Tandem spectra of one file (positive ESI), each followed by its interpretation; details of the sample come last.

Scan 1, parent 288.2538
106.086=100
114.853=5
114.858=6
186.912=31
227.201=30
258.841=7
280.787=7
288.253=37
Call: Best ion formula, uncertain: C16H34NO3+. A better scan would help confirm this. (p = 0.68). It comes off at 54 s.
Annotated peaks: 288.253 C16H34NO3+ (precursor); 227.201 C14H27O2+ (loss of C2H7NO); 106.086 C4H12NO2+ (loss of C12H22O)

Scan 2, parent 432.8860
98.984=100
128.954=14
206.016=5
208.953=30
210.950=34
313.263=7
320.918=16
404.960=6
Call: Likely inorganic or metal-containing ion. (p = 0.80). It comes off at 78 s.

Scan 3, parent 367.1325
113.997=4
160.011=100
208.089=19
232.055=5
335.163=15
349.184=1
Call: Tentatively COC(=O)C(NC(=O)Cc1ccccc1)C1NC(C(=O)O)C(C)(C)S1 (C17H22N2O5S, [M+H]+). A better scan would help confirm this. (p = 0.67). It comes off at 163 s.
Structure candidates for C17H22N2O5S [M+H]+, most likely first: COC(=O)C(NC(=O)Cc1ccccc1)C1NC(C(=O)O)C(C)(C)S1: 67%; other: 33%
Annotated peaks: 208.089 C15H12O+•; 160.011 C4H4N2O5+•

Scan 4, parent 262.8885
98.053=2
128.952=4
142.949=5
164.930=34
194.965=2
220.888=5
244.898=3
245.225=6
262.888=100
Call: Likely inorganic or metal-containing ion. (p = 0.80). It comes off at 90 s.

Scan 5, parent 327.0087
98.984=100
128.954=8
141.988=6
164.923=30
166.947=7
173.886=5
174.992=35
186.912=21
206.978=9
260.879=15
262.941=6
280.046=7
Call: Best ion formula, uncertain: C9H19Cl3O4P+. Likely class: Organic phosphoric acids and derivatives. (p = 0.57). It comes off at 36 s.
Structure candidates for C9H18Cl3O4P [M+H]+, most likely first: Tris(1-chloro-2-propyl)phosphate, CC(CCl)OP(=O)(OC(C)CCl)OC(C)CCl: 20%; other: 80%

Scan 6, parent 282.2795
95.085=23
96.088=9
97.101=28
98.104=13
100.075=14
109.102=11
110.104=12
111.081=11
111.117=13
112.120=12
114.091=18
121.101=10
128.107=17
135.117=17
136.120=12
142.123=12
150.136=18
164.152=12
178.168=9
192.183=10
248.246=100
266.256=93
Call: Ion formula C18H36NO+; adduct and structure open. Some main peaks are unassigned, so the spectrum may be mixed. It comes off at 66 s.

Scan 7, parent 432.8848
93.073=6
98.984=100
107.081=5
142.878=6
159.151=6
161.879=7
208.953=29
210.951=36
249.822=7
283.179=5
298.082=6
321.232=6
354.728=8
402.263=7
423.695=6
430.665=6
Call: Likely inorganic or metal-containing ion. (p = 0.80). It comes off at 142 s.

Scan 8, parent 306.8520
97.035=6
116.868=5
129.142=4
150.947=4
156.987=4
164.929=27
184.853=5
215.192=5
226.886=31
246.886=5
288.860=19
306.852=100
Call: Likely inorganic or metal-containing ion. A better scan would help confirm this. (p = 0.78). It comes off at 92 s.

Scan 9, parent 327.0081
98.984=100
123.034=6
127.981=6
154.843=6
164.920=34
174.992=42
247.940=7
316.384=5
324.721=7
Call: Best ion formula, uncertain: C9H19Cl3O4P+. (p = 0.57). It comes off at 158 s.
Structure candidates for C9H18Cl3O4P [M+H]+, most likely first: Tris(1-chloro-2-propyl)phosphate, CC(CCl)OP(=O)(OC(C)CCl)OC(C)CCl: 20%; other: 80%

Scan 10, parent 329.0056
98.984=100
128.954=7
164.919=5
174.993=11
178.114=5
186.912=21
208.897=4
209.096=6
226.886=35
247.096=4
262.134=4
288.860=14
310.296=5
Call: Likely inorganic or metal-containing ion. (p = 0.80). It comes off at 96 s.

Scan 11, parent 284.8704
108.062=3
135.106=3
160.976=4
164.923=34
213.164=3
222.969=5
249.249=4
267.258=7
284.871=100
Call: Likely inorganic or metal-containing ion. (p = 0.80). It comes off at 81 s.

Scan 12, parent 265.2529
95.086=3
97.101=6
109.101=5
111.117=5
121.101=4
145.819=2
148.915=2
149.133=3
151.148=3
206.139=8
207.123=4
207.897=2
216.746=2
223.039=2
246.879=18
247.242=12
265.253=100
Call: Ion formula C18H33O+; adduct and structure open. (p = 0.99). It comes off at 40 s.
Annotated peaks: 265.253 C18H33O+ (precursor); 247.242 C18H31+ (loss of H2O); 151.148 C11H19+ (loss of C7H14O); 149.133 C11H17+ (loss of C7H16O); 121.101 C9H13+ (loss of C9H20O); 111.117 C8H15+ (loss of C10H18O); 109.101 C8H13+ (loss of C10H20O); 97.101 C7H13+ (loss of C11H20O); 95.086 C7H11+ (loss of C11H22O)

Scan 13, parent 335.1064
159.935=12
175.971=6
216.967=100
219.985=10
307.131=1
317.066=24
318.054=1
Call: Ion formula C16H19N2O4S+; adduct and structure open. A better scan would help confirm this. Some main peaks are unassigned, so the spectrum may be mixed. It comes off at 165 s.

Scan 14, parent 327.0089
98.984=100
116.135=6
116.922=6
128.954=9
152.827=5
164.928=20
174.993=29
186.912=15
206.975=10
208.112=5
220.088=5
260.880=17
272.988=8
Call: Best ion formula, uncertain: C9H19Cl3O4P+. (p = 0.57). It comes off at 95 s.
Structure candidates for C9H18Cl3O4P [M+H]+, most likely first: Tris(1-chloro-2-propyl)phosphate, CC(CCl)OP(=O)(OC(C)CCl)OC(C)CCl: 20%; other: 80%
Annotated peaks: 164.928 CH4Cl2O3P+ (loss of C8H15ClO)

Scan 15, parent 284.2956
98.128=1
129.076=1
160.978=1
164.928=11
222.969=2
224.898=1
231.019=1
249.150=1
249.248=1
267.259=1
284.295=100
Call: Best ion formula, uncertain: C18H38NO+. It comes off at 131 s.

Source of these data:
Species: Homo sapiens
Acquired on: LTQ Orbitrap Velos
Preparation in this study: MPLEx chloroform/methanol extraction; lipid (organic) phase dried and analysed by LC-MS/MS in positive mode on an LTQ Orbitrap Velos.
Treatment: icMERS-CoV infection
Material: Calu-3 2B4 cells
Method: lipidomics, positive mode
Time: 18 hours
Title: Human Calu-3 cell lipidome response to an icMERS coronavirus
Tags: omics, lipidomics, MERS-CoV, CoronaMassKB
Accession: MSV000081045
